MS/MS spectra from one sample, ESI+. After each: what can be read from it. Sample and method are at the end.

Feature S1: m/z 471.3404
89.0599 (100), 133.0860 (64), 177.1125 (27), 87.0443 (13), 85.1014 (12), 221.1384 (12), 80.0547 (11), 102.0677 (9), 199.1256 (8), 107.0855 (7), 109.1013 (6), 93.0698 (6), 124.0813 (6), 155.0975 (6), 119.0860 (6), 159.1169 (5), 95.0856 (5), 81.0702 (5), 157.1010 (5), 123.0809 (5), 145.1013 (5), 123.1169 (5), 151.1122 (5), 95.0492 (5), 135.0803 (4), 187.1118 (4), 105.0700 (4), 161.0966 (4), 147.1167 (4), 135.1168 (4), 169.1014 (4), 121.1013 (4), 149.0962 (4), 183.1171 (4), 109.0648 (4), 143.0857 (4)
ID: Low-mass fragments fit 159.1169 C12H15+, 157.1010 C12H13+, 145.1013 C11H13+, 133.0860 C6H13O3+, 123.0809 C8H11O+, 119.0860 C9H11+, 109.1013 C8H13+, 107.0855 C8H11+, 95.0856 C7H11+, 93.0698 C7H9+, 89.0599 C4H9O2+, 87.0443 C4H7O2+, 85.1014 C6H13+, 81.0702 C6H9+. Retention 601 s.

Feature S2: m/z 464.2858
429.2511 (100), 259.1537 (53, C13H23O5+), 245.1378 (47, C12H21O5+), 125.0963 (45, C8H13O+), 189.1122 (39, C9H17O4+), 83.0858 (30, C6H11+), 107.0856 (29, C8H11+), 111.0806 (28, C7H11O+), 227.1260 (27), 203.1277 (26, C10H19O4+), 97.1012 (21, C7H13+), 139.0751 (21, C8H11O2+), 213.1120 (21, C11H17O4+), 157.0861 (20, C8H13O3+), 109.1010 (20, C8H13+), 415.2108 (19), 121.1014 (19, C9H13+), 135.0806 (19, C9H11O+), 93.0701 (18, C7H9+), 95.0856 (18, C7H11+), 119.0856 (17, C9H11+), 81.0701 (16, C6H9+), 369.2052 (16), 149.0961 (16, C10H13O+), 145.1017 (15, C11H13+), 397.1964 (15), 133.1012 (15, C10H13+), 159.1168 (14, C12H15+), 97.0649 (14, C6H9O+), 109.0649 (14, C7H9O+), 153.0915 (13, C9H13O2+), 173.0960 (13, C12H13O+), 411.2071 (13), 175.0966 (12, C8H15O4+), 123.0804 (12, C8H11O+), 147.1169 (12, C11H15+)
ID: Composition C22H42NO9+; not identified further. Retention 585 s.

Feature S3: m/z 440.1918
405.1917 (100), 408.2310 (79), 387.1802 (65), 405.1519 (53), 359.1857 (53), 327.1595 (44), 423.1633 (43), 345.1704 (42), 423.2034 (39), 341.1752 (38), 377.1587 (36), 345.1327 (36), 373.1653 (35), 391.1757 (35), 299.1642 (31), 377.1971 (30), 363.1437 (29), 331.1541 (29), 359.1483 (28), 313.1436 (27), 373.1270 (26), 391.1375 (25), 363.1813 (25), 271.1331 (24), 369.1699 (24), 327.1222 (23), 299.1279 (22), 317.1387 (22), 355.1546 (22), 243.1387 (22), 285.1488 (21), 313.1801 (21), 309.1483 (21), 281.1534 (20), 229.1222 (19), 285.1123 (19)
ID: C21H30NO9+; most likely C21H26O9 as [M+NH4]+. No structure assigned. Retention 406 s.

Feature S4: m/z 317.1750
254.2118 (100), 317.1745 (78, precursor), 299.2010 (54), 257.1538 (50, C17H21O2+), 285.1488 (47, C18H21O3+), 271.2058 (44), 95.0857 (41, C7H11+), 107.0857 (36, C8H11+), 109.1013 (35, C8H13+), 145.1014 (34, C11H13+), 299.1641 (33, C19H23O3+), 119.0857 (33, C9H11+), 243.1383 (32, C16H19O2+), 111.0442 (31, C6H7O2+), 197.1328 (29, C15H17+), 121.1015 (28, C9H13+), 235.1689 (28, C15H23O2+), 133.1012 (28, C10H13+), 211.1488 (27, C16H19+), 239.1431 (26, C17H19O+), 81.0700 (25, C6H9+), 159.1169 (25, C12H15+), 271.1699 (25, C18H23O2+), 93.0700 (24, C7H9+), 171.1171 (24, C13H15+), 125.0964 (23, C8H13O+), 157.1016 (22, C12H13+), 109.0648 (21, C7H9O+), 105.0699 (21, C8H9+), 115.0756 (20, C6H11O2+), 147.0806 (19, C10H11O+), 183.1167 (18, C14H15+), 215.1072 (17, C14H15O2+), 268.1989 (17), 149.0597 (17, C9H9O2+), 201.1275 (17, C14H17O+)
ID: Composition C19H25O4+; not identified further. Retention 591 s.

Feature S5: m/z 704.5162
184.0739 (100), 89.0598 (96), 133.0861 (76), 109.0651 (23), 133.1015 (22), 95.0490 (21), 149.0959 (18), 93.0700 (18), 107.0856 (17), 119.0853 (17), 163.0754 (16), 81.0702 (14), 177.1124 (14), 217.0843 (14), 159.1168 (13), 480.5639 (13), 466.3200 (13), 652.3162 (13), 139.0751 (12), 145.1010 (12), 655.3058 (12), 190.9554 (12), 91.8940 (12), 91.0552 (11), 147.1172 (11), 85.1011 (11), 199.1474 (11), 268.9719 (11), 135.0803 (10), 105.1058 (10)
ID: Low-mass fragments fit 159.1168 C12H15+, 149.0959 C10H13O+, 147.1172 C11H15+, 145.1010 C11H13+, 135.0803 C9H11O+, 133.1015 C10H13+, 133.0861 C6H13O3+, 119.0853 C9H11+, 109.0651 C7H9O+, 107.0856 C8H11+, 95.0490 C6H7O+, 93.0700 C7H9+, 89.0598 C4H9O2+, 85.1011 C6H13+, 81.0702 C6H9+. Retention 606 s.

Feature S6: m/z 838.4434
187.0966 (100, C9H15O4+), 245.1386 (71, C12H21O5+), 111.0441 (64, C6H7O2+), 169.0862 (32, C9H13O3+), 373.1864 (31, C18H29O8+), 227.1277 (27, C12H19O4+), 431.2284 (23, C21H35O9+), 129.0547 (21, C6H9O3+), 101.0598 (16, C5H9O2+), 83.0494 (12, C5H7O+), 559.2755 (10, C27H43O12+), 125.0000 (9), 169.0268 (7), 147.0654 (6, C6H11O4+), 617.3179 (5, C30H49O13+), 95.0856 (4, C7H11+), 85.0285 (4, C4H5O2+), 123.0804 (4, C8H11O+), 745.3685 (3), 413.2177 (3), 141.0910 (3), 184.0739 (3), 105.0699 (2), 803.4044 (2)
ID: C39H68NO18+; most likely C39H64O18 as [M+NH4]+. No structure assigned. Retention 581 s.

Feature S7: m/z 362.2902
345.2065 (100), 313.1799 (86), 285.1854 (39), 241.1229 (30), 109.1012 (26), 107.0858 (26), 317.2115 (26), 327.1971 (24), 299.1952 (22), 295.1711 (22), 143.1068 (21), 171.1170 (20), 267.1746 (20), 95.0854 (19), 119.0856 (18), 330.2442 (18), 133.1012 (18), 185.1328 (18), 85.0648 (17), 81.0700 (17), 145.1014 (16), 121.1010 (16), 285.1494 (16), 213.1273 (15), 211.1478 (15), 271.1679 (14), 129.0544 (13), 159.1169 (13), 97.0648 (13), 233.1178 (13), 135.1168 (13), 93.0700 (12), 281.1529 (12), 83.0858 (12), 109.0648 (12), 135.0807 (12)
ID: Best ion formula, uncertain: C19H40NO5+. Another ion of the same compound would help confirm this. Retention 612 s.

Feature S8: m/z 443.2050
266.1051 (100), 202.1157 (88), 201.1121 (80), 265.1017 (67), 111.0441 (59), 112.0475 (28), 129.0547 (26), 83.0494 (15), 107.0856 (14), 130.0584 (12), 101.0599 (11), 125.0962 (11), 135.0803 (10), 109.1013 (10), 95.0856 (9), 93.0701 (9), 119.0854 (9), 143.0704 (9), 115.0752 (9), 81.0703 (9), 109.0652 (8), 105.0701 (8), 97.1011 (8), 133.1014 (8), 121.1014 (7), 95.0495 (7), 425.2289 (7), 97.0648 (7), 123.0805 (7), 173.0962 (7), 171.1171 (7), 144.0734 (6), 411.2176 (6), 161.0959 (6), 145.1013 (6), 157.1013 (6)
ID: Best ion formula, uncertain: C23H32NaO7+. Another ion of the same compound would help confirm this. Retention 594 s.

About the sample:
Source given for the study: Ocean Environmental Samples
Acquired on: Q Exactive
Method: Q Exactive
Study: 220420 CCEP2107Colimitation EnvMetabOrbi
